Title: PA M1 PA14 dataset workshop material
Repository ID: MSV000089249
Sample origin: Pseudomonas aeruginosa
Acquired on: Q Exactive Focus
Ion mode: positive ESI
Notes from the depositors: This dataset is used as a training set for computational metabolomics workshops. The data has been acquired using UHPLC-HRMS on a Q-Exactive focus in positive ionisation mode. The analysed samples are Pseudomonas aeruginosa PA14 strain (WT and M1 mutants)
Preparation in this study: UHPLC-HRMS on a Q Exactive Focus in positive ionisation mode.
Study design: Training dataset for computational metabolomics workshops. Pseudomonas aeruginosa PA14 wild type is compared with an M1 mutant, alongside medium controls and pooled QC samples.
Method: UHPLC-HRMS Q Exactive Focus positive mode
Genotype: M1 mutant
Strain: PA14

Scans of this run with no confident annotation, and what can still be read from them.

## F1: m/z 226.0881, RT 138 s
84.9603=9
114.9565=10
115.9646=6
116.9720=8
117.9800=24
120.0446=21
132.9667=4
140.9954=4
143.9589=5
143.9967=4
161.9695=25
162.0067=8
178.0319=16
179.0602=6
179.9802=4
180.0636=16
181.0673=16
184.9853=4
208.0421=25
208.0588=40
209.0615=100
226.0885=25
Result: Precursor loses NH3 to 209.0615, CH3NO to 181.0673.

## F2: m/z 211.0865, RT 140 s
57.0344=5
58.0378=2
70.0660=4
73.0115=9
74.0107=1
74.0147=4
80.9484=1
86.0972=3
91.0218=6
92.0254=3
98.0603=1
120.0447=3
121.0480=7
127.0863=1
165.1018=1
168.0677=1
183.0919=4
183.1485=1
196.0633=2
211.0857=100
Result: Ion formula probably C13H11N2O+.

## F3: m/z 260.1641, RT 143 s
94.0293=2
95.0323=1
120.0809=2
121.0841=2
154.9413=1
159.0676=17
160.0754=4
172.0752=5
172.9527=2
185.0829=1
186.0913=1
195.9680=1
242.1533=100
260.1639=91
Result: Likely formula C16H21NO2 ([M+H]+, ion C16H22NO2+).

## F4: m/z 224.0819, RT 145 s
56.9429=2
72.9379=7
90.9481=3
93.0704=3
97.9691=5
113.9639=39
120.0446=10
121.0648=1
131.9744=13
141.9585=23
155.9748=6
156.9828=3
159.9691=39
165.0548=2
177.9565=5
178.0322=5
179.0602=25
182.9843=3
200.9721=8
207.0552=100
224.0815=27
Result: [M+H]+ of C13H9N3O; best candidate, uncertain: phenazine-1-carboxamide, NC(=O)c1cccc2nc3ccccc3nc12. Likely class: Diazanaphthalenes. (p = 0.65).
Peak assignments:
m/z 120.0446 C7H6NO+
m/z 179.0602 C12H7N2+ (CH3NO lost)
m/z 207.0552 C13H7N2O+ (NH3 lost)
m/z 224.0815 precursor
Possible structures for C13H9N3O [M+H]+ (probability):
phenazine-1-carboxamide, NC(=O)c1cccc2nc3ccccc3nc12 0.65
something else 0.35

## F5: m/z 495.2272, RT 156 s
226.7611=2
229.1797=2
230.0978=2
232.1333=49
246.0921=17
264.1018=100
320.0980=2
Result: Formula candidates: C23H35N4O6S+ (90% of fragment height).

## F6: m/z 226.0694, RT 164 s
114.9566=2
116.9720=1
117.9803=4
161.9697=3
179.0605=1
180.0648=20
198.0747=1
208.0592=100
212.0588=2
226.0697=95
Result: Ion formula C13H9N2O2+; adduct and structure open. The selected precursor is its M+1 isotope peak.

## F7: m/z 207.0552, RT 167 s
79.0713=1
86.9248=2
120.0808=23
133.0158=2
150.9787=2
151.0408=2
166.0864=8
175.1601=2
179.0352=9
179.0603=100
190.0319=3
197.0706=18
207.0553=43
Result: [M+H-H2O]+ of C13H8N2O2, probably phenazine-1-carboxylic acid, O=C(O)c1cccc2nc3ccccc3nc12. A better scan would help confirm this. (p = 0.90).
Peak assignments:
m/z 179.0603 C12H7N2+ (CO lost)
m/z 207.0553 precursor
Possible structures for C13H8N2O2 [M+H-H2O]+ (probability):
phenazine-1-carboxylic acid, O=C(O)c1cccc2nc3ccccc3nc12 0.90
something else 0.10

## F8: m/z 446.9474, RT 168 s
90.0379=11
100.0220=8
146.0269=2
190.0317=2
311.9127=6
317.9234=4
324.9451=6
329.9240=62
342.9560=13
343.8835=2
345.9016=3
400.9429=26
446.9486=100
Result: Likely inorganic or metal-containing ion. (p = 0.65)

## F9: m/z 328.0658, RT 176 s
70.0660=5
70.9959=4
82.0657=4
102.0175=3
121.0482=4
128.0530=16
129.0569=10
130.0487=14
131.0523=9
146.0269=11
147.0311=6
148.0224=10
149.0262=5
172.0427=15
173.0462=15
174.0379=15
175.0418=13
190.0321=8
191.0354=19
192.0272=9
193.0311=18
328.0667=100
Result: By mass alone: 82.0657 C5H8N+.

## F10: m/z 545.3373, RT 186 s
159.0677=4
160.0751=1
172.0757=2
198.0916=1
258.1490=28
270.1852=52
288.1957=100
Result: Formula candidates: C34H45N2O4+ (96% of fragment height). If right, neutral C34H44N2O4, [M+H]+. If C34H45N2O4+: main product ions: 288.1957 C18H26NO2+, 270.1852 C18H24NO+, 258.1490 C16H20NO2+.

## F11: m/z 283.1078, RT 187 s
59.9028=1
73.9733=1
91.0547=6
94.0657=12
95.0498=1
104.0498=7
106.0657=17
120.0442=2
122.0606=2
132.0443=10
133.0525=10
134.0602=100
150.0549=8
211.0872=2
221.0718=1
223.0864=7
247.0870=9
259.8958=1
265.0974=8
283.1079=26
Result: [M+H]+ of C16H14N2O3; best candidate, uncertain: (2-acetylphenyl)-(2-acetylphenyl)imino-oxidoazanium, CC(=O)c1ccccc1N=[N+]([O-])c1ccccc1C(C)=O. (p = 0.59).
Peak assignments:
m/z 91.0547 C7H7+
m/z 94.0657 C6H8N+
m/z 104.0498 C7H6N+
m/z 106.0657 C7H8N+
m/z 132.0443 C8H6NO+
m/z 134.0602 C8H8NO+
m/z 150.0549 C8H8NO2+
m/z 223.0864 C14H11N2O+ (C2H4O2 lost)
m/z 247.0870 C16H11N2O+ (2 H2O lost)
m/z 265.0974 C16H13N2O2+ (H2O lost)
m/z 283.1079 precursor
Possible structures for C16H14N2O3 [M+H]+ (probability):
(2-acetylphenyl)-(2-acetylphenyl)imino-oxidoazanium, CC(=O)c1ccccc1N=[N+]([O-])c1ccccc1C(C)=O 0.59
something else 0.41

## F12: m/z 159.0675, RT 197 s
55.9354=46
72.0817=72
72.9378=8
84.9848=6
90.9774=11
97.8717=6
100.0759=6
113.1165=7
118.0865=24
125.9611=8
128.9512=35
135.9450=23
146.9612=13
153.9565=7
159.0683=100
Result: Not annotated.

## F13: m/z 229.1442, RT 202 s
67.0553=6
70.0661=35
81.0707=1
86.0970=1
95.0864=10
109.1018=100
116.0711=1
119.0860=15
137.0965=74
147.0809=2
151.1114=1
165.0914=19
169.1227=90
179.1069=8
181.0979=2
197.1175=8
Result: Precursor loses C2H4O2 to 169.1227. By mass alone: 169.1227 C10H17O2+, 137.0965 C9H13O+, 109.1018 C8H13+.

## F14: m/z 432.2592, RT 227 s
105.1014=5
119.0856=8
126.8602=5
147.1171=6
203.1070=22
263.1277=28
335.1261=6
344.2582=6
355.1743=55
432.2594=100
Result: By mass alone: 147.1171 C11H15+, 119.0856 C9H11+.

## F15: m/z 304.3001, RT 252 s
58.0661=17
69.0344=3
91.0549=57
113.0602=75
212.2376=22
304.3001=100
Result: Ion formula C21H38N+; adduct and structure open. Likely class: Benzene and substituted derivatives. (p = 1.00).
Peak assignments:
m/z 58.0661 C3H8N+
m/z 91.0549 C7H7+
m/z 212.2376 C14H30N+ (C7H8 lost)
m/z 304.3001 precursor

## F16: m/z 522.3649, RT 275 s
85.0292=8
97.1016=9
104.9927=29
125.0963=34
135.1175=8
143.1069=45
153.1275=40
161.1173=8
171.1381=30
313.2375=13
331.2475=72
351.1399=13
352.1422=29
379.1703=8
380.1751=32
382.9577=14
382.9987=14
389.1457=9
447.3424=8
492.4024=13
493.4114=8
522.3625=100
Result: By mass alone: 171.1381 C10H19O2+, 161.1173 C8H17O3+, 153.1275 C10H17O+, 143.1069 C8H15O2+, 135.1175 C10H15+, 125.0963 C8H13O+, 97.1016 C7H13+. Formula candidates: C26H52NO9+ (48% of fragment height).

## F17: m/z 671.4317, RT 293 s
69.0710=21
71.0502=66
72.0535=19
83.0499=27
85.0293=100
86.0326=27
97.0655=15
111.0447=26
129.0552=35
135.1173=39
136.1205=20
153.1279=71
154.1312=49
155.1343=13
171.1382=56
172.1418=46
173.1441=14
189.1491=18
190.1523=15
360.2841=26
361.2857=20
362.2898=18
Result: By mass alone: 171.1382 C10H19O2+, 153.1279 C10H17O+, 135.1173 C10H15+, 129.0552 C6H9O3+, 111.0447 C6H7O2+.

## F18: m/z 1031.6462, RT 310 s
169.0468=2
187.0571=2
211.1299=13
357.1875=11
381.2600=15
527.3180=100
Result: Ion formula C52H96NaO18+; adduct and structure open. Some main peaks are unassigned, so the spectrum may be mixed.

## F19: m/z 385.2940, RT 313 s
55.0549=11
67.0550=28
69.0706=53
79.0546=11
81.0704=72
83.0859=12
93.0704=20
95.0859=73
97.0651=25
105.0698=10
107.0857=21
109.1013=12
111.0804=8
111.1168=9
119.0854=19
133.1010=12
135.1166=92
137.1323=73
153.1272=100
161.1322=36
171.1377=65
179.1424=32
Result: Ion formula probably C22H41O5+. (p = 0.72).
Peak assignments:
m/z 55.0549 C4H7+
m/z 67.0550 C5H7+
m/z 69.0706 C5H9+
m/z 79.0546 C6H7+
m/z 81.0704 C6H9+
m/z 83.0859 C6H11+
m/z 93.0704 C7H9+
m/z 95.0859 C7H11+
m/z 97.0651 C6H9O+
m/z 105.0698 C8H9+
m/z 107.0857 C8H11+
m/z 109.1013 C8H13+
m/z 111.0804 C7H11O+
m/z 111.1168 C8H15+
m/z 119.0854 C9H11+
m/z 133.1010 C10H13+
m/z 135.1166 C10H15+
m/z 137.1323 C10H17+
m/z 153.1272 C10H17O+
m/z 161.1322 C12H17+
m/z 171.1377 C10H19O2+
m/z 179.1424 C12H19O+

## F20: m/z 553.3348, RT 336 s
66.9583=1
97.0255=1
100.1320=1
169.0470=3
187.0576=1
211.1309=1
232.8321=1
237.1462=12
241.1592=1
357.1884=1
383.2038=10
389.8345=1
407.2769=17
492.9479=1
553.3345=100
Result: Likely formula C28H50O9 ([M+Na]+, ion C28H50NaO9+). Likely class: Fatty Acyls. (p = 0.98).
Peak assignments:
m/z 169.0470 C6H10NaO4+
m/z 187.0576 C6H12NaO5+
m/z 211.1309 C10H20NaO3+
m/z 237.1462 C12H22NaO3+
m/z 241.1592 C17H21O+
m/z 357.1884 C16H30NaO7+
m/z 383.2038 C18H32NaO7+
m/z 407.2769 C22H40NaO5+
m/z 553.3345 precursor
Possible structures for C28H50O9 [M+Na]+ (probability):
CCCCCCC=CCC(CC(=O)OC(CCCCCCC)CC(=O)O)OC1OC(C)C(O)C(O)C1O 0.30
CCCCC=CCC(CC(=O)OC(CCCCCCCCC)CC(=O)O)OC1OC(C)C(O)C(O)C1O 0.06
something else 0.64

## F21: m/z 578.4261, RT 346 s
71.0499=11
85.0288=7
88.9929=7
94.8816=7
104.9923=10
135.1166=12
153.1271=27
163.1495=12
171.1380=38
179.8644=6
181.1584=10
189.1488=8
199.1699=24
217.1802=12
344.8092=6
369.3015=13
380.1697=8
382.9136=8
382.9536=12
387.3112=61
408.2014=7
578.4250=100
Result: By mass alone: 171.1380 C10H19O2+, 135.1166 C10H15+, 85.0288 C4H5O2+.

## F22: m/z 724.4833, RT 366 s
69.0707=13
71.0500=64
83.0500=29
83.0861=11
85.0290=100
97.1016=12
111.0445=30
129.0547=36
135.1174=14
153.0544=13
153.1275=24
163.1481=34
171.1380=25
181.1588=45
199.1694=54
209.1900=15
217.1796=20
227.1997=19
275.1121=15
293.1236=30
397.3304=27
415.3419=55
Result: [M+NH4]+ of C36H66O13; a weak lead is CCCCCCCCCC(CC(=O)O)OC(=O)CC(CCCCCCCCC)OC1OC(C)C(O)C(O)C1OC1OC(C)C(O)C(O)C1O or something close to it. Likely class: Fatty Acyls. (p = 0.52).
Peak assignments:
m/z 69.0707 C5H9+
m/z 71.0500 C4H7O+
m/z 83.0500 C5H7O+
m/z 83.0861 C6H11+
m/z 85.0290 C4H5O2+
m/z 97.1016 C7H13+
m/z 111.0445 C6H7O2+
m/z 129.0547 C6H9O3+
m/z 135.1174 C10H15+
m/z 153.0544 C8H9O3+
m/z 153.1275 C10H17O+
m/z 163.1481 C12H19+
m/z 171.1380 C10H19O2+
m/z 181.1588 C12H21O+
m/z 199.1694 C12H23O2+
m/z 209.1900 C14H25O+
m/z 217.1796 C12H25O3+
m/z 275.1121 C12H19O7+
m/z 293.1236 C12H21O8+
m/z 415.3419 C24H47O5+
Possible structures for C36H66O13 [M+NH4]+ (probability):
CCCCCCCCCC(CC(=O)O)OC(=O)CC(CCCCCCCCC)OC1OC(C)C(O)C(O)C1OC1OC(C)C(O)C(O)C1O 0.23
something else 0.77
